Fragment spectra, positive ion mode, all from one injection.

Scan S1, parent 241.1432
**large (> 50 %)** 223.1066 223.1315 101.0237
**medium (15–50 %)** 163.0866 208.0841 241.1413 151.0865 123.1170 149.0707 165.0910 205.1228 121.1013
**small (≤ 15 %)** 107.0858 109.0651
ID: The ion is C13H21O4+. A better scan would help confirm this. It comes off at 4.3 min.

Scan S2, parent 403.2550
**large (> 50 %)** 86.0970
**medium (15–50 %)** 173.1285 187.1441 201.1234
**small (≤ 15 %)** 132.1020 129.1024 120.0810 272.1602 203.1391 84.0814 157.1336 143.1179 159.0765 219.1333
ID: Tentative composition C18H35N4O6+. Confidence 0.60. It comes off at 4.3 min.
Annotated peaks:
272.1602 C12H22N3O4+ loss of C6H13NO2
219.1333 C9H19N2O4+ loss of C9H16N2O2
203.1391 C9H19N2O3+
201.1234 C9H17N2O3+
187.1441 C9H19N2O2+
173.1285 C8H17N2O2+
159.0765 C6H11N2O3+
157.1336 C8H17N2O+
143.1179 C7H15N2O+
132.1020 C6H14NO2+
129.1024 C6H13N2O+
120.0810 C8H10N+
86.0970 C5H12N+
84.0814 C5H10N+

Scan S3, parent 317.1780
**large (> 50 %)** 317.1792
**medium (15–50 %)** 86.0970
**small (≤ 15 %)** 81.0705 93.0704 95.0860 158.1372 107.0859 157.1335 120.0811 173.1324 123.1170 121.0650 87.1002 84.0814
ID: Fragments with one fitting formula: 173.1324 C13H17+, 157.1335 C8H17N2O+, 123.1170 C9H15+, 120.0811 C8H10N+, 107.0859 C8H11+, 95.0860 C7H11+, 93.0704 C7H9+, 86.0970 C5H12N+, 84.0814 C5H10N+. Possible markers: 120.0811 (phenylalanine immonium), 86.0970 (leucine or isoleucine immonium), 84.0814 (lysine or pipecolate immonium). It comes off at 4.4 min.

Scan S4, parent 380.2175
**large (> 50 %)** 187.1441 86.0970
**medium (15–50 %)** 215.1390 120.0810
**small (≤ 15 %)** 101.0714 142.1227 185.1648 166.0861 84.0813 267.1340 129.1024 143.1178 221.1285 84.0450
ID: [M+H]+ of C19H29N3O5; a weak lead is Thr-Ile-Phe, CCC(C)C(NC(=O)C(N)C(C)O)C(=O)NC(Cc1ccccc1)C(=O)O or something close to it. Class: Polypeptides. Confidence 0.52. It comes off at 4.4 min.
Structure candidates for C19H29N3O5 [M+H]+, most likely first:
0.44 Thr-Ile-Phe, CCC(C)C(NC(=O)C(N)C(C)O)C(=O)NC(Cc1ccccc1)C(=O)O
0.07 Thr-Leu-Phe, CC(C)CC(NC(=O)C(N)C(C)O)C(=O)NC(Cc1ccccc1)C(=O)O
0.49 other
Annotated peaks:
267.1340 C13H19N2O4+ loss of C6H11NO
221.1285 C12H17N2O2+ loss of C7H13NO3
215.1390 C10H19N2O3+ loss of C9H11NO2
187.1441 C9H19N2O2+ loss of C10H11NO3
185.1648 C10H21N2O+ loss of C9H9NO4
166.0861 C9H12NO2+
143.1178 C7H15N2O+
142.1227 C8H16NO+
129.1024 C6H13N2O+
120.0810 C8H10N+
101.0714 C4H9N2O+
86.0970 C5H12N+
84.0813 C5H10N+
84.0450 C4H6NO+

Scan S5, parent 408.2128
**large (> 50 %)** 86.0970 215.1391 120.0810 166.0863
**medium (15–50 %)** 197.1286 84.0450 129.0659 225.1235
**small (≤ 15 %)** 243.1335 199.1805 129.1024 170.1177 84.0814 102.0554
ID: [M+H]+ of C20H29N3O6; a weak lead is Glu-Ile-Phe, CCC(C)C(NC(=O)C(N)CCC(=O)O)C(=O)NC(Cc1ccccc1)C(=O)O or something close to it. Class: Polypeptides. Confidence 0.53. It comes off at 4.4 min.
Structure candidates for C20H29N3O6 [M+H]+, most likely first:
0.30 Glu-Leu-Phe, CC(C)CC(NC(=O)C(N)CCC(=O)O)C(=O)NC(Cc1ccccc1)C(=O)O
0.28 Glu-Ile-Phe, CCC(C)C(NC(=O)C(N)CCC(=O)O)C(=O)NC(Cc1ccccc1)C(=O)O
0.42 other
Annotated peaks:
243.1335 C11H19N2O4+ loss of C9H11NO2
225.1235 C11H17N2O3+ loss of C9H13NO3
215.1391 C10H19N2O3+ loss of C10H11NO3
199.1805 C11H23N2O+
197.1286 C10H17N2O2+
170.1177 C9H16NO2+
166.0863 C9H12NO2+
129.1024 C6H13N2O+
129.0659 C5H9N2O2+
120.0810 C8H10N+
102.0554 C4H8NO2+
86.0970 C5H12N+
84.0814 C5H10N+
84.0450 C4H6NO+

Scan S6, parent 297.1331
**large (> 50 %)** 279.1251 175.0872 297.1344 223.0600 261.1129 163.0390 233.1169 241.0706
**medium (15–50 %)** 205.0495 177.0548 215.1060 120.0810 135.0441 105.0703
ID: Losses from the precursor: 2 H2O to 261.1129, C4H8 to 241.0706, CH2O2 + H2O to 233.1169. Fragments with one fitting formula: 120.0810 C8H10N+, 105.0703 C8H9+. Possible markers: 120.0810 (phenylalanine immonium). It comes off at 4.4 min.

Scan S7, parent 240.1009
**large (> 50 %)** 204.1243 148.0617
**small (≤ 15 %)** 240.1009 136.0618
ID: Tentative composition C10H15ClN5+. Confidence 0.69. It comes off at 4.4 min.
Annotated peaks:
240.1009 C10H15ClN5+ precursor
204.1243 C10H14N5+ loss of HCl
148.0617 C6H6N5+ loss of C4H9Cl
136.0618 C5H6N5+ loss of C5H9Cl

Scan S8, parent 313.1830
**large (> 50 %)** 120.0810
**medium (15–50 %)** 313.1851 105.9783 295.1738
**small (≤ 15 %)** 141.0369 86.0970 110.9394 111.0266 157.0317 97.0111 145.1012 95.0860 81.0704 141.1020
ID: Losses from the precursor: H2O to 295.1738. Fragments with one fitting formula: 141.1020 C7H13N2O+, 95.0860 C7H11+, 86.0970 C5H12N+, 81.0704 C6H9+. It comes off at 4.4 min.

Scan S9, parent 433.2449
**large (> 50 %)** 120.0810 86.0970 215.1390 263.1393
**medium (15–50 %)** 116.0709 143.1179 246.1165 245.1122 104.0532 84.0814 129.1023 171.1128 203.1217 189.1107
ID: Tentative composition C22H33N4O5+. The call may need more than this one scan. Confidence 0.57. It comes off at 4.4 min.
Annotated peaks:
263.1393 C14H19N2O3+ loss of C8H14N2O2
215.1390 C10H19N2O3+
171.1128 C8H15N2O2+
143.1179 C7H15N2O+
129.1023 C6H13N2O+
120.0810 C8H10N+
116.0709 C5H10NO2+
86.0970 C5H12N+
84.0814 C5H10N+

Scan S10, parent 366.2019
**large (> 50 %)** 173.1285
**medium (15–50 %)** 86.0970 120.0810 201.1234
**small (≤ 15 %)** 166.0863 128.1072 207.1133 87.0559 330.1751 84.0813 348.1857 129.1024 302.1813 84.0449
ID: [M+H]+ of C18H27N3O5; a weak lead is Ser-Leu-Phe, CC(C)CC(NC(=O)C(N)CO)C(=O)NC(Cc1ccccc1)C(=O)O or something close to it. Class: Polypeptides. Confidence 0.52. It comes off at 4.5 min.
Structure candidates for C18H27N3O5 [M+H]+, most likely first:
0.26 Ser-Leu-Phe, CC(C)CC(NC(=O)C(N)CO)C(=O)NC(Cc1ccccc1)C(=O)O
0.07 Ser-Ile-Phe, CCC(C)C(NC(=O)C(N)CO)C(=O)NC(Cc1ccccc1)C(=O)O
0.67 other
Annotated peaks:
207.1133 C11H15N2O2+ loss of C7H13NO3
201.1234 C9H17N2O3+ loss of C9H11NO2
173.1285 C8H17N2O2+ loss of C10H11NO3
166.0863 C9H12NO2+
129.1024 C6H13N2O+
128.1072 C7H14NO+
120.0810 C8H10N+
87.0559 C3H7N2O+
86.0970 C5H12N+
84.0813 C5H10N+
84.0449 C4H6NO+

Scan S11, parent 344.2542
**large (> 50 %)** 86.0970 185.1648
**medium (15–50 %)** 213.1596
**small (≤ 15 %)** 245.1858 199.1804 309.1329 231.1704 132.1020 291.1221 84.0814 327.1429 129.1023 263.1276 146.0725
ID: [M+H]+ of C17H33N3O4; a weak lead is Val-Leu-Ile, CCC(C)C(NC(=O)C(CC(C)C)NC(=O)C(N)C(C)C)C(=O)O or something close to it. Class: Polypeptides. Confidence 0.51. It comes off at 4.5 min.
Annotated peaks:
245.1858 C12H25N2O3+ loss of C5H9NO
231.1704 C11H23N2O3+ loss of C6H11NO
213.1596 C11H21N2O2+ loss of C6H13NO2
199.1804 C11H23N2O+ loss of C6H11NO3
185.1648 C10H21N2O+ loss of C7H13NO3
86.0970 C5H12N+

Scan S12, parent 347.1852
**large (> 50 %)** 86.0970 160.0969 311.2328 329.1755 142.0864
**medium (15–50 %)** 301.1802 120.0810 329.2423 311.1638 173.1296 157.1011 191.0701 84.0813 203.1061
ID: Losses from the precursor: H2O to 329.1755, 2 H2O to 311.1638, CH2O2 to 301.1802. Fragments with one fitting formula: 160.0969 C7H14NO3+, 157.1011 C12H13+, 142.0864 C7H12NO2+, 120.0810 C8H10N+, 86.0970 C5H12N+, 84.0813 C5H10N+. Possible markers: 120.0810 (phenylalanine immonium), 86.0970 (leucine or isoleucine immonium), 84.0813 (lysine or pipecolate immonium). It comes off at 4.5 min.

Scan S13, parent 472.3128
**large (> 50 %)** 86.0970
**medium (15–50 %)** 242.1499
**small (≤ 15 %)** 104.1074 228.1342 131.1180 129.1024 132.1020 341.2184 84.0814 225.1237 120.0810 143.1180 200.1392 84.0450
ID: Ion C22H42N5O6+, likely [M+H]+ of C22H41N5O6; structure open. Confidence 0.82. It comes off at 4.6 min.
Annotated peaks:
341.2184 C16H29N4O4+ loss of C6H13NO2
242.1499 C11H20N3O3+
228.1342 C10H18N3O3+
225.1237 C11H17N2O3+
200.1392 C9H18N3O2+
143.1180 C7H15N2O+
132.1020 C6H14NO2+
131.1180 C6H15N2O+
129.1024 C6H13N2O+
120.0810 C8H10N+
104.1074 C5H14NO+
86.0970 C5H12N+
84.0814 C5H10N+
84.0450 C4H6NO+

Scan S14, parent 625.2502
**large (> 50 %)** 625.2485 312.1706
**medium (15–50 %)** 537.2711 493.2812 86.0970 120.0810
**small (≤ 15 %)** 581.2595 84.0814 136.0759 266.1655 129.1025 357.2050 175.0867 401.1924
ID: Fragments with one fitting formula: 136.0759 C8H10NO+, 129.1025 C6H13N2O+, 120.0810 C8H10N+, 86.0970 C5H12N+. Possible markers: 120.0810 (phenylalanine immonium), 86.0970 (leucine or isoleucine immonium). Tentative formulas, best first: C31H37N4O10+ (score 0.09, explains 89%). It comes off at 4.6 min.

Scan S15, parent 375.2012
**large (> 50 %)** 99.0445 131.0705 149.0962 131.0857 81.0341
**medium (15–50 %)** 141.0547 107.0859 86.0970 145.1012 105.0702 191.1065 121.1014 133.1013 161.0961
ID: Fragments with one fitting formula: 149.0962 C10H13O+, 141.0547 C7H9O3+, 131.0705 C6H11O3+, 107.0859 C8H11+, 105.0702 C8H9+, 99.0445 C5H7O2+, 86.0970 C5H12N+. Possible markers: 86.0970 (leucine or isoleucine immonium). It comes off at 4.6 min.

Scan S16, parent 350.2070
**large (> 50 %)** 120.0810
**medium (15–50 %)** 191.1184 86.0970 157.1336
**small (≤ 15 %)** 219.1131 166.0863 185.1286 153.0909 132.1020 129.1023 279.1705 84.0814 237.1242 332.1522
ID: [M+H]+ of C18H27N3O4; a weak lead is Ala-Phe-Ile, CCC(C)C(NC(=O)C(Cc1ccccc1)NC(=O)C(C)N)C(=O)O or something close to it. Confidence 0.52. It comes off at 4.6 min.
Structure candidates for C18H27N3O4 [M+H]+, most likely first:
0.16 Ala-Phe-Leu, CC(C)CC(NC(=O)C(Cc1ccccc1)NC(=O)C(C)N)C(=O)O
0.12 Ala-Phe-Ile, CCC(C)C(NC(=O)C(Cc1ccccc1)NC(=O)C(C)N)C(=O)O
0.72 other
Annotated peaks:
279.1705 C15H23N2O3+ loss of C3H5NO
237.1242 C12H17N2O3+ loss of C6H11NO
219.1131 C12H15N2O2+ loss of C6H13NO2
191.1184 C11H15N2O+ loss of C7H13NO3
185.1286 C9H17N2O2+ loss of C9H11NO2
166.0863 C9H12NO2+ loss of C9H16N2O2
157.1336 C8H17N2O+ loss of C10H11NO3
153.0909 C9H13O2+ loss of C9H15N3O2
132.1020 C6H14NO2+
129.1023 C6H13N2O+
120.0810 C8H10N+
86.0970 C5H12N+
84.0814 C5H10N+

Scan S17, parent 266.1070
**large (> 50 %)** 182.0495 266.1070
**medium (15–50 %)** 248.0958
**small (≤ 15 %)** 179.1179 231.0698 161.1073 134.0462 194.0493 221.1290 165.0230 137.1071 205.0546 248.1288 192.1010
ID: Likely CSc1nc(NCC=C(C)CO)c2[nH]cnc2n1 (C11H15N5OS, [M+H]+). Class: Imidazopyrimidines. Confidence 0.73. It comes off at 4.6 min.
Structure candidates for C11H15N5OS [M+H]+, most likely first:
0.73 CSc1nc(NCC=C(C)CO)c2[nH]cnc2n1
0.27 other
Annotated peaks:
266.1070 C11H16N5OS+ precursor
248.0958 C11H14N5S+ loss of H2O
231.0698 C11H11N4S+ loss of H2O + NH3
182.0495 C6H8N5S+ (*Nc1nc(SC)nc2nc[nH]c12)
179.1179 C10H15N2O+ loss of CHN3S
161.1073 C10H13N2+ loss of CH3N3OS

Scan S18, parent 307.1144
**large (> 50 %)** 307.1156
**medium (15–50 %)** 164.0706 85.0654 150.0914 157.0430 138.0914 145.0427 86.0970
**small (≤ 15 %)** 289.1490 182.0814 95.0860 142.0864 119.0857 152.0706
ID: Fragments with one fitting formula: 142.0864 C7H12NO2+, 119.0857 C9H11+, 95.0860 C7H11+, 86.0970 C5H12N+, 85.0654 C5H9O+. Possible markers: 86.0970 (leucine or isoleucine immonium). Tentative formulas, best first: C12H23N2O3S2+ (score 0.48, explains 87%). It comes off at 4.7 min.

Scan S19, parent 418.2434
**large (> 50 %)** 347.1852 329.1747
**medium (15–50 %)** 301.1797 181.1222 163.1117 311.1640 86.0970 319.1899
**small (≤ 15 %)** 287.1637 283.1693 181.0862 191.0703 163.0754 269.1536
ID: Tentative composition C20H36NO8+. Confidence 0.62. It comes off at 4.7 min.
Annotated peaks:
347.1852 C20H27O5+ loss of H9NO3
329.1747 C20H25O4+ loss of H11NO4
319.1899 C19H27O4+ loss of CH9NO4
301.1797 C19H25O3+ loss of CH11NO5
287.1637 C18H23O3+ loss of C2H13NO5
283.1693 C19H23O2+ loss of CH13NO6
269.1536 C18H21O2+ loss of C2H15NO6
191.0703 C11H11O3+
181.1222 C11H17O2+
181.0862 C10H13O3+
163.1117 C11H15O+
163.0754 C10H11O2+

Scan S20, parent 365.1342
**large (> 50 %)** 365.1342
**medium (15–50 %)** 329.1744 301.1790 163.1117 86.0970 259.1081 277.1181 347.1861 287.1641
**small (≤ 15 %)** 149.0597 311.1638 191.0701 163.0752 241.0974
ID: Tentative composition C17H21N2O7+. A better scan would help confirm this. Confidence 0.80. It comes off at 4.7 min.
Annotated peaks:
365.1342 C17H21N2O7+ precursor
277.1181 C14H17N2O4+ loss of C3H4O3
259.1081 C14H15N2O3+ loss of C3H6O4
241.0974 C14H13N2O2+ loss of C3H8O5
191.0701 C11H11O3+ loss of C6H10N2O4
163.1117 C11H15O+
163.0752 C10H11O2+
149.0597 C9H9O2+
86.0970 C5H12N+

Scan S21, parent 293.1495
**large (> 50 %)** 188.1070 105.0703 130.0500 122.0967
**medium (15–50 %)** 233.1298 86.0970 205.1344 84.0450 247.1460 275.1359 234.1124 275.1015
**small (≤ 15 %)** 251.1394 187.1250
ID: [M+H]+ of C15H20N2O4; best candidate, uncertain: 2-acetamido-5-oxo-5-(2-phenylethylamino)pentanoic acid, CC(=O)NC(CCC(=O)NCCc1ccccc1)C(=O)O. Class: Carboxylic acids and derivatives. Confidence 0.68. It comes off at 4.7 min.
Structure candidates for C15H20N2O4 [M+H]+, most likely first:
0.68 2-acetamido-5-oxo-5-(2-phenylethylamino)pentanoic acid, CC(=O)NC(CCC(=O)NCCc1ccccc1)C(=O)O
0.32 other
Annotated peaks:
251.1394 C13H19N2O3+ loss of C2H2O
234.1124 C13H16NO3+ loss of C2H5NO
205.1344 C12H17N2O+ loss of C3H4O3
188.1070 C12H14NO+ loss of C3H7NO3
130.0500 C5H8NO3+ loss of C10H13NO
122.0967 C8H12N+ loss of C7H9NO4
105.0703 C8H9+ loss of C7H12N2O4
86.0970 C5H12N+
84.0450 C4H6NO+

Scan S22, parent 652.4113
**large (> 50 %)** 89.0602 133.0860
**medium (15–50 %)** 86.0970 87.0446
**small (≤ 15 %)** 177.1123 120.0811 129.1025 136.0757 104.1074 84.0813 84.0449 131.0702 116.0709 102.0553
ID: Tentative composition C28H62NO15+. Class: Organooxygen compounds. Confidence 0.90. It comes off at 4.7 min.
Annotated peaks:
177.1123 C8H17O4+
131.0702 C6H11O3+
89.0602 C4H9O2+
87.0446 C4H7O2+

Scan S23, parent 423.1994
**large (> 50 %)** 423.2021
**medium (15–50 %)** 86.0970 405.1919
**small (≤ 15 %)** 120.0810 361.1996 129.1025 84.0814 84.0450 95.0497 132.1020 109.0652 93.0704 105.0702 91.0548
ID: Fragments with one fitting formula: 132.1020 C6H14NO2+, 129.1025 C6H13N2O+, 120.0810 C8H10N+, 109.0652 C7H9O+, 105.0702 C8H9+, 95.0497 C6H7O+, 93.0704 C7H9+, 91.0548 C7H7+, 86.0970 C5H12N+, 84.0814 C5H10N+, 84.0450 C4H6NO+. Possible markers: 120.0810 (phenylalanine immonium), 86.0970 (leucine or isoleucine immonium), 84.0814 (lysine or pipecolate immonium). It comes off at 4.7 min.

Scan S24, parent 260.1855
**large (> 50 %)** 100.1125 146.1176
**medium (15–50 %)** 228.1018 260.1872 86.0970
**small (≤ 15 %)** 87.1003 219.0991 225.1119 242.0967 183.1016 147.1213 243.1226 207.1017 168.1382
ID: Tentative composition C13H26NO4+. Class: Carboxylic acids and derivatives. Confidence 0.79. It comes off at 4.7 min.
Annotated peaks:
260.1872 C13H26NO4+ precursor
183.1016 C10H15O3+ loss of C3H11NO
168.1382 C10H18NO+ loss of C3H8O3
146.1176 C7H16NO2+ loss of C6H10O2
100.1125 C6H14N+ loss of C7H12O4
86.0970 C5H12N+ loss of C8H14O4

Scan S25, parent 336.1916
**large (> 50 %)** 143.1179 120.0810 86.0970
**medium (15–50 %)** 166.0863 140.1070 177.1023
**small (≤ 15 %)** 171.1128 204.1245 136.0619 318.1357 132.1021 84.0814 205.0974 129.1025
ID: [M+H]+ of C17H25N3O4; a weak lead is Gly-Leu-Phe, CC(C)CC(NC(=O)CN)C(=O)NC(Cc1ccccc1)C(=O)O or something close to it. Confidence 0.52. It comes off at 4.8 min.
Structure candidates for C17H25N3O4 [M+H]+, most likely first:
0.22 Gly-Ile-Phe, CCC(C)C(NC(=O)CN)C(=O)NC(Cc1ccccc1)C(=O)O
0.19 Gly-Leu-Phe, CC(C)CC(NC(=O)CN)C(=O)NC(Cc1ccccc1)C(=O)O
0.59 other
Annotated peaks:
205.0974 C11H13N2O2+ loss of C6H13NO2
177.1023 C10H13N2O+ loss of C7H13NO3
171.1128 C8H15N2O2+ loss of C9H11NO2
166.0863 C9H12NO2+ loss of C8H14N2O2
143.1179 C7H15N2O+ loss of C10H11NO3
140.1070 C8H14NO+ loss of C9H12N2O3
132.1021 C6H14NO2+
120.0810 C8H10N+
86.0970 C5H12N+
84.0814 C5H10N+

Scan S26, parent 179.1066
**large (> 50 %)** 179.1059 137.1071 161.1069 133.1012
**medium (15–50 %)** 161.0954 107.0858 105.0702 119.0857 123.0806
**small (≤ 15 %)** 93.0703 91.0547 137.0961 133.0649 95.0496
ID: The ion is C11H15O2+. Confidence 1.00. It comes off at 4.8 min.
Structure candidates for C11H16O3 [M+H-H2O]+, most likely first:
0.12 Loliolide, CC1(C)CC(O)CC2(C)OC(=O)C=C12
0.88 other
Annotated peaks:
179.1059 C11H15O2+ precursor
161.0954 C11H13O+ loss of H2O
137.0961 C9H13O+ loss of C2H2O
133.0649 C9H9O+ loss of C2H6O
123.0806 C8H11O+ loss of C3H4O
119.0857 C9H11+ loss of C2H4O2
107.0858 C8H11+ loss of C3H4O2
105.0702 C8H9+ loss of C3H6O2
95.0496 C6H7O+ loss of C5H8O
93.0703 C7H9+ loss of C4H6O2
91.0547 C7H7+ loss of C4H8O2

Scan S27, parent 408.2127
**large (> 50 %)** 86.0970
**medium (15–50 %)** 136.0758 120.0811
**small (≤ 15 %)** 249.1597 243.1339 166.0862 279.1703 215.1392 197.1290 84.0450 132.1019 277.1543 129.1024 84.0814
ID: Ion C20H30N3O6+, likely [M+H]+ of C20H29N3O6; structure open. Class: Polypeptides. Confidence 0.98. It comes off at 4.8 min.
Structure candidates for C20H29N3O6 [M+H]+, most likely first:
0.08 Glu-Leu-Phe, CC(C)CC(NC(=O)C(N)CCC(=O)O)C(=O)NC(Cc1ccccc1)C(=O)O
0.03 Glu-Ile-Phe, CCC(C)C(NC(=O)C(N)CCC(=O)O)C(=O)NC(Cc1ccccc1)C(=O)O
0.89 other
Annotated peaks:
279.1703 C15H23N2O3+ loss of C5H7NO3
249.1597 C14H21N2O2+ loss of C6H9NO4
243.1339 C11H19N2O4+ loss of C9H11NO2
215.1392 C10H19N2O3+ loss of C10H11NO3
166.0862 C9H12NO2+
136.0758 C8H10NO+
120.0811 C8H10N+
86.0970 C5H12N+

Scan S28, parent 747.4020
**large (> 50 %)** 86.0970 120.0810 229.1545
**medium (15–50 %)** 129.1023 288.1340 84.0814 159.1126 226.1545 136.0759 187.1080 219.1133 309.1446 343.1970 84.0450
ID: Fragments with one fitting formula: 159.1126 C7H15N2O2+, 136.0759 C8H10NO+, 129.1023 C6H13N2O+, 120.0810 C8H10N+, 86.0970 C5H12N+, 84.0450 C4H6NO+. Possible markers: 136.0759 (tyrosine immonium), 120.0810 (phenylalanine immonium), 86.0970 (leucine or isoleucine immonium). It comes off at 4.8 min.

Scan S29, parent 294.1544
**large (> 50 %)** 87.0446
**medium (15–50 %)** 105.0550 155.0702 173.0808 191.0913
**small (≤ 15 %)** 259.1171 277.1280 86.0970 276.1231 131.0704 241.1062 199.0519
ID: [M+NH4]+ of C12H20O7; best candidate, uncertain: 3R-[3R-(3R-Hydroxybutyryloxy)-butyryloxy)buteric acid, CC(O)CC(=O)OC(C)CC(=O)OC(C)CC(=O)O. Class: Carboxylic acids and derivatives. Confidence 0.70. It comes off at 4.8 min.
Structure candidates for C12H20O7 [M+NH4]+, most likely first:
0.70 3R-[3R-(3R-Hydroxybutyryloxy)-butyryloxy)buteric acid, CC(O)CC(=O)OC(C)CC(=O)OC(C)CC(=O)O
0.30 other
Annotated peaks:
259.1171 C12H19O6+ loss of H2O + NH3
191.0913 C8H15O5+ loss of C4H9NO2
173.0808 C8H13O4+ loss of C4H11NO3
155.0702 C8H11O3+ loss of C4H13NO4
105.0550 C4H9O3+ loss of C8H15NO4
87.0446 C4H7O2+

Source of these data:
Source given for the study: environmental samples
Mass spectrometer: Q Exactive
Material: seawater dissolved organic matter
Extract: PPL solid-phase extraction
Dataset: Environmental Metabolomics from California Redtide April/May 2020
